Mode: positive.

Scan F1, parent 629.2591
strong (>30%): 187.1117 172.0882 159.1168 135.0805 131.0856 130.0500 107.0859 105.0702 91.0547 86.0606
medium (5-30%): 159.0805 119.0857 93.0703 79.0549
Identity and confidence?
Small ions: 159.1168 C12H15+, 135.0805 C9H11O+, 131.0856 C10H11+, 130.0500 C5H8NO3+, 119.0857 C9H11+, 107.0859 C8H11+, 105.0702 C8H9+, 93.0703 C7H9+, 91.0547 C7H7+, 86.0606 C4H8NO+, 79.0549 C6H7+. Possible markers: 91.0547 (benzyl or tropylium). tR 591 s.

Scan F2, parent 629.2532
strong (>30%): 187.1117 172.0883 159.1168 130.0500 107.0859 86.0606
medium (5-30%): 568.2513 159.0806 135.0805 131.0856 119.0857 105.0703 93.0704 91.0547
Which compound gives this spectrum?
Small ions: 159.1168 C12H15+, 135.0805 C9H11O+, 131.0856 C10H11+, 130.0500 C5H8NO3+, 119.0857 C9H11+, 107.0859 C8H11+, 105.0703 C8H9+, 93.0704 C7H9+, 91.0547 C7H7+, 86.0606 C4H8NO+. Possible markers: 91.0547 (benzyl or tropylium). tR 592 s.

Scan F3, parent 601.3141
strong (>30%): 276.1229 [C15H18NO4+] 192.0654 [C10H10NO3+] 187.1118 [C13H15O+] 175.1117 [C12H15O+] 173.0961 [C12H13O+] 159.1168 [C12H15+] 159.0805 [C11H11O+] 149.0961 [C10H13O+] 131.0856 [C10H11+] 119.0857 [C9H11+] 110.0604 [C6H8NO+] 107.0859 [C8H11+] 105.0702 [C8H9+] 75.0447 [C3H7O2+]
Annotation?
Best ion formula, uncertain: C32H45N2O9+. A better scan would help confirm this. tR 592 s.
Chance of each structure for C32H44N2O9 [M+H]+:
0.08 CC(C=CC(O)=C1C(=O)C(C(C)(C)C(N)=O)N(C2CCC(O)C(C)O2)C1=O)=CC(C)C1OC2(C)OC(C=CC23CO3)C1C
0.03 CNC(=O)C(C)C1C(=O)C(C(O)=CC=C(C)CC(C)C2OC3(C)OC(C=CC34CO4)C2C)C(=O)N1C1C=CC(O)C(C)O1
0.89 not listed

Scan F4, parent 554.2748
strong (>30%): 187.1117 [C13H15O+] 172.0882 [C12H12O+•] 159.1168 [C12H15+]
medium (5-30%): 448.1964 [C23H30NO8+ (loss of C8H10)] 169.1011 [C13H13+] 144.0933 [C11H12+•] 131.0856 [C10H11+] 129.0700 [C10H9+] 117.0701 [C9H9+] 107.0858 [C8H11+] 105.0702 [C8H9+] 93.0703 [C7H9+] 89.0602 87.0446 [C4H7O2+]
Annotation?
Best ion formula, uncertain: C31H40NO8+. tR 594 s.
Chance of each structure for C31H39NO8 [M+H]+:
0.24 divergolide E, CCC1C=CC(C(O)C=C(C)C)OC(=O)C(C)=CCC(=O)Nc2cc(O)cc3c2OC2(CC1)CC(=O)C(C)C3O2
0.03 divergolide H, CCC1C=CC(O)C(C=C(C)C)OC(=O)C(C)=CCC(=O)Nc2cc(O)cc3c2OC2(CC1)CC(=O)C(C)C3O2
0.73 not listed

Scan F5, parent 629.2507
strong (>30%): 629.2497 [precursor] 568.2337 [C29H39NNaO7S+ (loss of CH3NO2)] 159.1167 [C12H15+]
medium (5-30%): 585.2601 [C29H42N2NaO7S+ (loss of CO2)] 538.2239 [C28H37NNaO6S+ (loss of C2H5NO3)] 536.2068 187.1117 [C13H15O+] 172.0881 [C12H12O+•] 159.0806 [C11H11O+] 131.0856 [C10H11+] 119.0857 [C9H11+] 107.0858 [C8H11+] 105.0702 [C8H9+] 91.0547 [C7H7+]
What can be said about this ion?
Ion C30H42N2NaO9S+, likely [M+Na]+ of C30H42N2O9S; structure open. tR 595 s.

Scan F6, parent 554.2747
strong (>30%): 187.1117 [C13H15O+] 172.0882 [C12H12O+•] 159.1168 [C12H15+]
medium (5-30%): 448.1964 [C23H30NO8+ (loss of C8H10)] 169.1011 [C13H13+] 144.0934 [C11H12+•] 131.0856 [C10H11+] 129.0700 [C10H9+] 119.0857 [C9H11+] 117.0701 [C9H9+] 107.0859 [C8H11+] 105.0702 [C8H9+] 93.0704 [C7H9+] 89.0602
What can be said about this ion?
Best ion formula, uncertain: C31H40NO8+. tR 596 s.
Chance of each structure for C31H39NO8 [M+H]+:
0.24 divergolide E, CCC1C=CC(C(O)C=C(C)C)OC(=O)C(C)=CCC(=O)Nc2cc(O)cc3c2OC2(CC1)CC(=O)C(C)C3O2
0.03 divergolide H, CCC1C=CC(O)C(C=C(C)C)OC(=O)C(C)=CCC(=O)Nc2cc(O)cc3c2OC2(CC1)CC(=O)C(C)C3O2
0.73 not listed

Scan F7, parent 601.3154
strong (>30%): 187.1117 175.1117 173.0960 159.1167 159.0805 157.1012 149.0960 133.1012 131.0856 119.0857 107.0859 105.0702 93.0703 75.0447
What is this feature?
Tentative formulas, best first: C37H45O7+ (92% of fragment height). Top candidate: [M+H]+ of C37H44O7. Under C37H45O7+: fragments: 187.1117 C13H15O+, 175.1117 C12H15O+, 173.0960 C12H13O+, 159.1167 C12H15+, 159.0805 C11H11O+, 157.1012 C12H13+, 149.0960 C10H13O+, 133.1012 C10H13+, 131.0856 C10H11+, 119.0857 C9H11+, 107.0859 C8H11+, 105.0702 C8H9+, 93.0703 C7H9+, 75.0447 C3H7O2+. tR 598 s.

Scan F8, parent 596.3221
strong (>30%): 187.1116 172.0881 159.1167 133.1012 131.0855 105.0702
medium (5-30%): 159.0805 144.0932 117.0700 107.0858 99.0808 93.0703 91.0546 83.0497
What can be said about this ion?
Tentative formulas, best first: C34H46NO8+ (100% of fragment height). Under C34H46NO8+: main product ions: 187.1116 C13H15O+, 159.1167 C12H15+, 159.0805 C11H11O+, 133.1012 C10H13+, 131.0855 C10H11+, 117.0700 C9H9+, 107.0858 C8H11+, 105.0702 C8H9+, 99.0808 C6H11O+, 93.0703 C7H9+, 91.0546 C7H7+, 83.0497 C5H7O+. tR 599 s.

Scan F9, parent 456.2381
strong (>30%): 86.0969 [C5H12N+] 72.0814 [C4H10N+]
medium (5-30%): 429.2464 269.1858 249.0586 248.0551 [C12H10NO5+] 220.0604 [C11H10NO4+] 189.1240 159.0916 128.1070 [C7H14NO+] 119.0857 [C9H11+] 107.0858 [C8H11+] 105.0702 [C8H9+] 93.0703 [C7H9+]
Annotation?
Ion formula C26H34NO6+; adduct and structure open. A better scan would help confirm this. tR 599 s.
Chance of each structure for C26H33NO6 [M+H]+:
0.16 COC1C=CC=CC=CCC(O)C(C)C(O)C(C)=CCCC2=CC(=O)C=C(NC(=O)C1)C2=O
0.84 not listed

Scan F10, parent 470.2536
strong (>30%): 187.1117 [C13H15O+] 172.0882 [C12H12O+•] 159.1168 [C12H15+] 131.0856 [C10H11+] 107.0858 [C8H11+]
medium (5-30%): 422.2274 188.1155 173.0921 169.1012 [C13H13+] 160.1201 119.0857 [C9H11+] 105.0702 [C8H9+] 91.0547 [C7H7+] 79.0548 [C6H7+]
What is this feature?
Best ion formula, uncertain: C27H36NO6+. tR 599 s.

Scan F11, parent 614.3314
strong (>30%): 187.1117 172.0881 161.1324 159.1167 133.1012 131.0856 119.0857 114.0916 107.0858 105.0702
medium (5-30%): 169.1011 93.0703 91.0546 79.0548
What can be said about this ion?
Tentative formulas, best first: C34H48NO9+ (94% of fragment height); C27H53NO12P+ (94% of fragment height). Under C34H48NO9+: peaks explained: 187.1117 C13H15O+, 169.1011 C13H13+, 161.1324 C12H17+, 159.1167 C12H15+, 133.1012 C10H13+, 131.0856 C10H11+, 119.0857 C9H11+, 107.0858 C8H11+, 105.0702 C8H9+, 93.0703 C7H9+, 91.0546 C7H7+, 79.0548 C6H7+. tR 600 s.

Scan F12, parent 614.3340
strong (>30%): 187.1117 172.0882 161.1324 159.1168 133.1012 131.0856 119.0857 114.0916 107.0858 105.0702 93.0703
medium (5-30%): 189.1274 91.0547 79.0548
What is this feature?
Small ions: 161.1324 C12H17+, 159.1168 C12H15+, 133.1012 C10H13+, 131.0856 C10H11+, 119.0857 C9H11+, 114.0916 C6H12NO+, 107.0858 C8H11+, 105.0702 C8H9+, 93.0703 C7H9+, 91.0547 C7H7+, 79.0548 C6H7+. Possible markers: 91.0547 (benzyl or tropylium). Tentative formulas, best first: C34H48NO9+ (93% of fragment height). tR 600 s.

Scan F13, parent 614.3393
strong (>30%): 187.1117 [C13H15O+] 172.0882 [C10H10N3+] 161.1326 [C12H17+] 159.1168 [C12H15+] 131.0856 [C10H11+] 119.0857 [C9H11+] 114.0916 [C6H12NO+] 107.0859 [C8H11+] 105.0702 [C8H9+] 93.0703 [C7H9+]
medium (5-30%): 189.1274 [C13H17O+] 160.1201 133.1012 [C10H13+] 91.0547 [C7H7+]
What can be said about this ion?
Best ion formula, uncertain: C28H48N5O10+. Another ion of the same compound would help confirm this. tR 601 s.

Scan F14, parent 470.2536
strong (>30%): 187.1117 [C13H15O+] 172.0882 [C12H12O+•] 159.1167 [C12H15+] 131.0856 [C10H11+] 107.0858 [C8H11+] 105.0702 [C8H9+]
medium (5-30%): 422.2330 [C26H32NO4+ (loss of CH4O2)] 404.2219 [C26H30NO3+ (loss of CH6O3)] 177.1637 [C13H21+] 169.1011 [C13H13+] 119.0857 [C9H11+] 110.0604 [C6H8NO+] 93.0703 [C7H9+] 91.0546 [C7H7+]
Best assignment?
Best ion formula, uncertain: C27H36NO6+. tR 601 s.

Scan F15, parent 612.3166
strong (>30%): 187.1117 [C13H15O+] 172.0882 [C12H12O+•] 159.1168 [C12H15+] 131.0856 [C10H11+] 107.0858 [C8H11+]
medium (5-30%): 532.2681 [C29H40O9+•] 161.1334 [C12H17+] 160.1202 144.0933 [C11H12+•] 119.0857 [C9H11+] 105.0702 [C8H9+] 93.0703 [C7H9+] 91.0547 [C7H7+] 83.0497 [C5H7O+]
What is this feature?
Best ion formula, uncertain: C34H46NO9+. tR 602 s.

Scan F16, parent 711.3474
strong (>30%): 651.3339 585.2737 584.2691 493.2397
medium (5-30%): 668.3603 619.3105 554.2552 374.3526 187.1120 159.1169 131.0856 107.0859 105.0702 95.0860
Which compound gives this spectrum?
Small ions: 159.1169 C12H15+, 131.0856 C10H11+, 107.0859 C8H11+, 105.0702 C8H9+, 95.0860 C7H11+. tR 603 s.

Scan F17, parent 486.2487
strong (>30%): 159.1168 [C12H15+] 119.0858 [C9H11+] 108.0892 107.0859 [C8H11+] 105.0703 [C8H9+] 95.0860 [C7H11+] 93.0704 [C7H9+]
medium (5-30%): 187.1117 [C13H15O+] 177.1273 [C12H17O+] 160.1202 131.0857 [C10H11+] 91.0547 [C7H7+] 79.0548 [C6H7+] 75.0447 [C3H7O2+]
What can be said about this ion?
Best ion formula, uncertain: C27H36NO7+. tR 604 s.

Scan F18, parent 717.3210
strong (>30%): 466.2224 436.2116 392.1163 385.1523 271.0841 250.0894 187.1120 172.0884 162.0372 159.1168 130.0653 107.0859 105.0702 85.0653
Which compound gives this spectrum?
Small ions: 159.1168 C12H15+, 130.0653 C9H8N+, 107.0859 C8H11+, 105.0702 C8H9+, 85.0653 C5H9O+. Possible markers: 130.0653 (indole methylene). tR 606 s.

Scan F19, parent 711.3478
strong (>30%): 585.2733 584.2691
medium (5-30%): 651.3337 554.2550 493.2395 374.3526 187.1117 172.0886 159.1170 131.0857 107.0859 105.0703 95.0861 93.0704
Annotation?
Small ions: 159.1170 C12H15+, 131.0857 C10H11+, 107.0859 C8H11+, 105.0703 C8H9+, 95.0861 C7H11+, 93.0704 C7H9+. tR 607 s.

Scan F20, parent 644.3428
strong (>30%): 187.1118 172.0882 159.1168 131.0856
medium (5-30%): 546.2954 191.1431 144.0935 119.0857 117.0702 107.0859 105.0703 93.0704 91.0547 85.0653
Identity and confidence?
Tentative formulas, best first: C35H50NO10+ (95% of fragment height). Under C35H50NO10+: main product ions: 191.1431 C13H19O+, 187.1118 C13H15O+, 159.1168 C12H15+, 131.0856 C10H11+, 119.0857 C9H11+, 117.0702 C9H9+, 107.0859 C8H11+, 105.0703 C8H9+, 93.0704 C7H9+, 91.0547 C7H7+, 85.0653 C5H9O+. tR 608 s.

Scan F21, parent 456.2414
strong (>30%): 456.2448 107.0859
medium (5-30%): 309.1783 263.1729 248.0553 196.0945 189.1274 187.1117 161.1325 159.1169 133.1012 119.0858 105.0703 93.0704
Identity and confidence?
Small ions: 161.1325 C12H17+, 159.1169 C12H15+, 133.1012 C10H13+, 119.0858 C9H11+, 107.0859 C8H11+, 105.0703 C8H9+, 93.0704 C7H9+. tR 608 s.

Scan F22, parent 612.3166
strong (>30%): 187.1118 [C13H15O+] 172.0883 [C12H12O+•] 159.1169 [C12H15+] 131.0857 [C10H11+] 107.0859 [C8H11+]
medium (5-30%): 169.1012 [C13H13+] 159.0807 [C11H11O+] 144.0934 [C11H12+•] 105.0703 [C8H9+] 95.0860 [C7H11+] 95.0496 [C6H7O+] 93.0704 [C7H9+] 91.0547 [C7H7+] 79.0549 [C6H7+]
Which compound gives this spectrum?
Best ion formula, uncertain: C34H46NO9+. tR 609 s.

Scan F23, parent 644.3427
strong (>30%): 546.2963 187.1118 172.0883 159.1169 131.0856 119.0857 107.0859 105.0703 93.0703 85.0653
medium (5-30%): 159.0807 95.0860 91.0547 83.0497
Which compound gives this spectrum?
Small ions: 159.1169 C12H15+, 131.0856 C10H11+, 119.0857 C9H11+, 107.0859 C8H11+, 105.0703 C8H9+, 95.0860 C7H11+, 93.0703 C7H9+, 91.0547 C7H7+, 85.0653 C5H9O+, 83.0497 C5H7O+. Possible markers: 91.0547 (benzyl or tropylium). tR 609 s.

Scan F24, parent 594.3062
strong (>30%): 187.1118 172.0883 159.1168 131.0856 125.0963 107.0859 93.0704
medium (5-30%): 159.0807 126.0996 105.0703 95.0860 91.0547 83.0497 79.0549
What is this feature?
Tentative formulas, best first: C34H44NO8+ (89% of fragment height). Under C34H44NO8+: fragments: 187.1118 C13H15O+, 159.1168 C12H15+, 159.0807 C11H11O+, 131.0856 C10H11+, 125.0963 C8H13O+, 107.0859 C8H11+, 105.0703 C8H9+, 95.0860 C7H11+, 93.0704 C7H9+, 91.0547 C7H7+, 83.0497 C5H7O+, 79.0549 C6H7+. tR 609 s.

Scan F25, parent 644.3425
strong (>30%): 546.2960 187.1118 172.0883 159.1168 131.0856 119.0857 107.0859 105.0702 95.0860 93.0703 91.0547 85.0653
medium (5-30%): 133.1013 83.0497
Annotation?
Small ions: 159.1168 C12H15+, 133.1013 C10H13+, 131.0856 C10H11+, 119.0857 C9H11+, 107.0859 C8H11+, 105.0702 C8H9+, 95.0860 C7H11+, 93.0703 C7H9+, 91.0547 C7H7+, 85.0653 C5H9O+, 83.0497 C5H7O+. Possible markers: 91.0547 (benzyl or tropylium). tR 609 s.

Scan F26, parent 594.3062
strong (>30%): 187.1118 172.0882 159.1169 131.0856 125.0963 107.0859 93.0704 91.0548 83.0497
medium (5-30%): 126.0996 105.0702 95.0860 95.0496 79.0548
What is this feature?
Tentative formulas, best first: C34H44NO8+ (88% of fragment height). Top candidate: [M+H]+ of C34H43NO8. Under C34H44NO8+: assigned ions: 187.1118 C13H15O+, 159.1169 C12H15+, 131.0856 C10H11+, 125.0963 C8H13O+, 107.0859 C8H11+, 105.0702 C8H9+, 95.0860 C7H11+, 95.0496 C6H7O+, 93.0704 C7H9+, 91.0548 C7H7+, 83.0497 C5H7O+, 79.0548 C6H7+. tR 610 s.

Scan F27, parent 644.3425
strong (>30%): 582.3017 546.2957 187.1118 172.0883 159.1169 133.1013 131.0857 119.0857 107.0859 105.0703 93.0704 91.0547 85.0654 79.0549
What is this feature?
Small ions: 159.1169 C12H15+, 133.1013 C10H13+, 131.0857 C10H11+, 119.0857 C9H11+, 107.0859 C8H11+, 105.0703 C8H9+, 93.0704 C7H9+, 91.0547 C7H7+, 85.0654 C5H9O+, 79.0549 C6H7+. Possible markers: 91.0547 (benzyl or tropylium). tR 611 s.

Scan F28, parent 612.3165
strong (>30%): 187.1118 [C13H15O+] 172.0882 [C12H12O+•] 159.1169 [C12H15+] 133.1013 [C10H13+] 131.0857 [C10H11+] 107.0859 [C8H11+] 105.0703 [C8H9+] 93.0704 [C7H9+] 79.0549 [C6H7+]
medium (5-30%): 582.3046 161.1326 [C12H17+] 119.0859 [C9H11+] 95.0860 [C7H11+] 91.0548 [C7H7+]
Annotation?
Best ion formula, uncertain: C34H46NO9+. tR 612 s.

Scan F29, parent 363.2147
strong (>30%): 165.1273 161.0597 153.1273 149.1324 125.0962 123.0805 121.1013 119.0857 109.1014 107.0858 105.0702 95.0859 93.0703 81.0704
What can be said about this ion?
Small ions: 165.1273 C11H17O+, 153.1273 C10H17O+, 149.1324 C11H17+, 125.0962 C8H13O+, 123.0805 C8H11O+, 121.1013 C9H13+, 119.0857 C9H11+, 109.1014 C8H13+, 107.0858 C8H11+, 105.0702 C8H9+, 95.0859 C7H11+, 93.0703 C7H9+, 81.0704 C6H9+. tR 612 s.

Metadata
Organism listed for the study: Streptomyces
Acquired on: Q Exactive
Study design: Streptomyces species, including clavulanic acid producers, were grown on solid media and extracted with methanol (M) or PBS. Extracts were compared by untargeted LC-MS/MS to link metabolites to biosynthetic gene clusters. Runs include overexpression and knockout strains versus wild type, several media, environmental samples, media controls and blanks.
Genotype: wild type
Extract: methanol
Medium: MYM
Title: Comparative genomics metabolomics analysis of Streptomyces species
